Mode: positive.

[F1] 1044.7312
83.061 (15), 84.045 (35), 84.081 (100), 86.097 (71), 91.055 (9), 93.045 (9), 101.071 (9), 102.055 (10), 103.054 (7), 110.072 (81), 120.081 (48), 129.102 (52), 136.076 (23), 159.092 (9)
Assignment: Fragments with one fitting formula: 159.092 C10H11N2+, 120.081 C8H10N+, 103.054 C8H7+, 102.055 C4H8NO2+, 101.071 C4H9N2O+, 93.045 C5H5N2+, 91.055 C7H7+, 86.097 C5H12N+, 84.081 C5H10N+, 84.045 C4H6NO+, 83.061 C4H7N2+. Commonly read as 120.081 (phenylalanine immonium), 86.097 (leucine or isoleucine immonium), 84.081 (lysine or pipecolate immonium), though other structures fit. Formula: undetermined. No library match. RT = 147 s

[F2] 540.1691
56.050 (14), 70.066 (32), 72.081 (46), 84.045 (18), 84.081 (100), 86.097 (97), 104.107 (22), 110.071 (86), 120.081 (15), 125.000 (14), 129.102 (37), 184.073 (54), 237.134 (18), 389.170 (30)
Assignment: Fragments with one fitting formula: 120.081 C8H10N+, 110.071 C5H8N3+, 104.107 C5H14NO+, 86.097 C5H12N+, 84.081 C5H10N+, 84.045 C4H6NO+, 72.081 C4H10N+, 70.066 C4H8N+, 56.050 C3H6N+. Commonly read as 120.081 (phenylalanine immonium), 110.071 (histidine immonium), 104.107 (choline), though other structures fit. Formula: undetermined. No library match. RT = 152 s

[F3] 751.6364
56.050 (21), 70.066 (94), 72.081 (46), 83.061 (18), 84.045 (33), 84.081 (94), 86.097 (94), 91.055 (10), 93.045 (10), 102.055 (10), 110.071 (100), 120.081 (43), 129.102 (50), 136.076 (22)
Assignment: Fragments with one fitting formula: 120.081 C8H10N+, 102.055 C4H8NO2+, 93.045 C5H5N2+, 91.055 C7H7+, 86.097 C5H12N+, 84.081 C5H10N+, 84.045 C4H6NO+, 83.061 C4H7N2+, 72.081 C4H10N+, 70.066 C4H8N+, 56.050 C3H6N+. Commonly read as 120.081 (phenylalanine immonium), 86.097 (leucine or isoleucine immonium), 84.081 (lysine or pipecolate immonium), though other structures fit. Formula: undetermined. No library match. RT = 146 s

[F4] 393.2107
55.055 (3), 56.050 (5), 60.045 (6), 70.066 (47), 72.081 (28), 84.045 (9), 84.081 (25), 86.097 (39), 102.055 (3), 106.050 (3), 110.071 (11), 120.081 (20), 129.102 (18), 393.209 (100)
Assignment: Fragments with one fitting formula: 120.081 C8H10N+, 110.071 C5H8N3+, 106.050 C3H8NO3+, 102.055 C4H8NO2+, 86.097 C5H12N+, 84.081 C5H10N+, 84.045 C4H6NO+, 72.081 C4H10N+, 70.066 C4H8N+, 60.045 C2H6NO+, 56.050 C3H6N+, 55.055 C4H7+. Commonly read as 120.081 (phenylalanine immonium), 110.071 (histidine immonium), 84.081 (lysine or pipecolate immonium), though other structures fit. Formula: undetermined. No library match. RT = 135 s

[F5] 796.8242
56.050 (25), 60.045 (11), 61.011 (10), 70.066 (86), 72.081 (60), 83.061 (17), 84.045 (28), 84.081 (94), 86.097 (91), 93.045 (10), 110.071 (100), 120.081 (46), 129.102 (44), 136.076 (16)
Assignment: Fragments with one fitting formula: 120.081 C8H10N+, 110.071 C5H8N3+, 93.045 C5H5N2+, 86.097 C5H12N+, 84.081 C5H10N+, 84.045 C4H6NO+, 83.061 C4H7N2+, 72.081 C4H10N+, 70.066 C4H8N+, 60.045 C2H6NO+, 56.050 C3H6N+. Commonly read as 120.081 (phenylalanine immonium), 110.071 (histidine immonium), 84.081 (lysine or pipecolate immonium), though other structures fit. Formula: undetermined. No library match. RT = 153 s

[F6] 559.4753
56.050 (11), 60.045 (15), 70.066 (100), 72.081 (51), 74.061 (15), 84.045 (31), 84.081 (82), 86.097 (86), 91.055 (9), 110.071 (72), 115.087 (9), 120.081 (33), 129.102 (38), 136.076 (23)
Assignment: Fragments with one fitting formula: 120.081 C8H10N+, 115.087 C5H11N2O+, 110.071 C5H8N3+, 91.055 C7H7+, 86.097 C5H12N+, 84.081 C5H10N+, 84.045 C4H6NO+, 74.061 C3H8NO+, 72.081 C4H10N+, 70.066 C4H8N+, 60.045 C2H6NO+, 56.050 C3H6N+. Commonly read as 120.081 (phenylalanine immonium), 110.071 (histidine immonium), 84.081 (lysine or pipecolate immonium), though other structures fit. Formula: undetermined. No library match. RT = 147 s

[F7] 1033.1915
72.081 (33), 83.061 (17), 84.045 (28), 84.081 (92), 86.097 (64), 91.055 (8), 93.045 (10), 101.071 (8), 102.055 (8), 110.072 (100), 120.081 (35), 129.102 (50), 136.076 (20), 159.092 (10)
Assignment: Fragments with one fitting formula: 159.092 C10H11N2+, 120.081 C8H10N+, 102.055 C4H8NO2+, 101.071 C4H9N2O+, 93.045 C5H5N2+, 91.055 C7H7+, 86.097 C5H12N+, 84.081 C5H10N+, 84.045 C4H6NO+, 83.061 C4H7N2+, 72.081 C4H10N+. Commonly read as 120.081 (phenylalanine immonium), 86.097 (leucine or isoleucine immonium), 84.081 (lysine or pipecolate immonium), though other structures fit. Formula: undetermined. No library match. RT = 149 s

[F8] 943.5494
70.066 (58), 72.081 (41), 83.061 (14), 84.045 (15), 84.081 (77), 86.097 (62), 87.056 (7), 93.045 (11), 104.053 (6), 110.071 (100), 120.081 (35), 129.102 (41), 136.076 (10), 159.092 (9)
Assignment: Fragments with one fitting formula: 159.092 C10H11N2+, 120.081 C8H10N+, 93.045 C5H5N2+, 87.056 C3H7N2O+, 86.097 C5H12N+, 84.081 C5H10N+, 84.045 C4H6NO+, 83.061 C4H7N2+, 72.081 C4H10N+, 70.066 C4H8N+. Commonly read as 120.081 (phenylalanine immonium), 86.097 (leucine or isoleucine immonium), 84.081 (lysine or pipecolate immonium), though other structures fit. Formula: undetermined. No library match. RT = 151 s

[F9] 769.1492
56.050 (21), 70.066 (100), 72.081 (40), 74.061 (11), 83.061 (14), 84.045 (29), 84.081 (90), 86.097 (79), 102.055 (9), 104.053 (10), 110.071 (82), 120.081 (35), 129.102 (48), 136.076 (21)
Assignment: Fragments with one fitting formula: 120.081 C8H10N+, 110.071 C5H8N3+, 102.055 C4H8NO2+, 86.097 C5H12N+, 84.081 C5H10N+, 84.045 C4H6NO+, 83.061 C4H7N2+, 74.061 C3H8NO+, 72.081 C4H10N+, 70.066 C4H8N+, 56.050 C3H6N+. Commonly read as 120.081 (phenylalanine immonium), 110.071 (histidine immonium), 86.097 (leucine or isoleucine immonium), though other structures fit. Formula: undetermined. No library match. RT = 144 s

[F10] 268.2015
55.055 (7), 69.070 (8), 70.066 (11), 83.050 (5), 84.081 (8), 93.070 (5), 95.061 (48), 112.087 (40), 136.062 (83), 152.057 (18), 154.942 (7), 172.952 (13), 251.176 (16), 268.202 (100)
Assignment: Best ion formula, uncertain: C14H26N3O2+. This spectrum alone may not be enough to confirm it. RT = 66 s.
Peaks: m/z 55.055 C4H7+; m/z 69.070 C5H9+; m/z 70.066 C4H8N+; m/z 83.050 C5H7O+; m/z 84.081 C5H10N+; m/z 93.070 C7H9+; m/z 95.061 C5H7N2+; m/z 112.087 C5H10N3+; m/z 251.176 C14H23N2O2+ loss of NH3; m/z 268.202 precursor

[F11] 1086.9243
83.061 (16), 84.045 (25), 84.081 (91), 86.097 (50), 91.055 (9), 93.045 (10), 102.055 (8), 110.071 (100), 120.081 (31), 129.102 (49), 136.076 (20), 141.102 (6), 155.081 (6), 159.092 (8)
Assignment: Fragments with one fitting formula: 159.092 C10H11N2+, 120.081 C8H10N+, 110.071 C5H8N3+, 102.055 C4H8NO2+, 93.045 C5H5N2+, 91.055 C7H7+, 86.097 C5H12N+, 84.081 C5H10N+, 84.045 C4H6NO+, 83.061 C4H7N2+. Commonly read as 120.081 (phenylalanine immonium), 110.071 (histidine immonium), 86.097 (leucine or isoleucine immonium), though other structures fit. Formula: undetermined. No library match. RT = 145 s

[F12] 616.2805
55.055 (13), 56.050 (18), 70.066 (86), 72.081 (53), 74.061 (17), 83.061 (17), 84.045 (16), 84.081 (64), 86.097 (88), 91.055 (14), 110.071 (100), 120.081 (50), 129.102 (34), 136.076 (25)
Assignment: Fragments with one fitting formula: 120.081 C8H10N+, 110.071 C5H8N3+, 91.055 C7H7+, 86.097 C5H12N+, 84.081 C5H10N+, 84.045 C4H6NO+, 83.061 C4H7N2+, 74.061 C3H8NO+, 72.081 C4H10N+, 70.066 C4H8N+, 56.050 C3H6N+, 55.055 C4H7+. Commonly read as 120.081 (phenylalanine immonium), 110.071 (histidine immonium), 84.081 (lysine or pipecolate immonium), though other structures fit. Formula: undetermined. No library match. RT = 146 s

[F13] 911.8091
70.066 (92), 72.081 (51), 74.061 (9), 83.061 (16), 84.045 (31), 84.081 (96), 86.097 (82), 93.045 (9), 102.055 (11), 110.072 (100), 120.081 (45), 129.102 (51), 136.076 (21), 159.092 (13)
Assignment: Fragments with one fitting formula: 159.092 C10H11N2+, 120.081 C8H10N+, 102.055 C4H8NO2+, 93.045 C5H5N2+, 86.097 C5H12N+, 84.081 C5H10N+, 84.045 C4H6NO+, 83.061 C4H7N2+, 74.061 C3H8NO+, 72.081 C4H10N+, 70.066 C4H8N+. Commonly read as 120.081 (phenylalanine immonium), 86.097 (leucine or isoleucine immonium), 84.081 (lysine or pipecolate immonium), though other structures fit. Formula: undetermined. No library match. RT = 148 s

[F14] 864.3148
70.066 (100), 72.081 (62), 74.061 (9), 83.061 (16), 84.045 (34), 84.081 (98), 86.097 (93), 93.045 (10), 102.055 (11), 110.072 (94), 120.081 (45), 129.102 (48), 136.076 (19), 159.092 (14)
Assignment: Fragments with one fitting formula: 159.092 C10H11N2+, 120.081 C8H10N+, 102.055 C4H8NO2+, 93.045 C5H5N2+, 86.097 C5H12N+, 84.081 C5H10N+, 84.045 C4H6NO+, 83.061 C4H7N2+, 74.061 C3H8NO+, 72.081 C4H10N+, 70.066 C4H8N+. Commonly read as 120.081 (phenylalanine immonium), 86.097 (leucine or isoleucine immonium), 84.081 (lysine or pipecolate immonium), though other structures fit. Formula: undetermined. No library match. RT = 149 s

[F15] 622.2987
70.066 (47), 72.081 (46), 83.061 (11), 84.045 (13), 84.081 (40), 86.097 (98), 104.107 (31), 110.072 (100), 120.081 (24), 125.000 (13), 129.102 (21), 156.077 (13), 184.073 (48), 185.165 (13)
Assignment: Fragments with one fitting formula: 156.077 C6H10N3O2+, 120.081 C8H10N+, 104.107 C5H14NO+, 86.097 C5H12N+, 84.081 C5H10N+, 84.045 C4H6NO+, 83.061 C4H7N2+, 72.081 C4H10N+, 70.066 C4H8N+. Commonly read as 120.081 (phenylalanine immonium), 104.107 (choline), 84.081 (lysine or pipecolate immonium), though other structures fit. Formula: undetermined. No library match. RT = 150 s

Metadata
Organism: Golden Syrian hamster
MS platform: Q Exactive Plus
Study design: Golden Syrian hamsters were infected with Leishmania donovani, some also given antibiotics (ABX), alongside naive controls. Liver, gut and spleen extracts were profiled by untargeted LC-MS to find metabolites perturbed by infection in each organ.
Health: infected with Leishmania donovani
Material: spleen
Treatment: antibiotics
Method: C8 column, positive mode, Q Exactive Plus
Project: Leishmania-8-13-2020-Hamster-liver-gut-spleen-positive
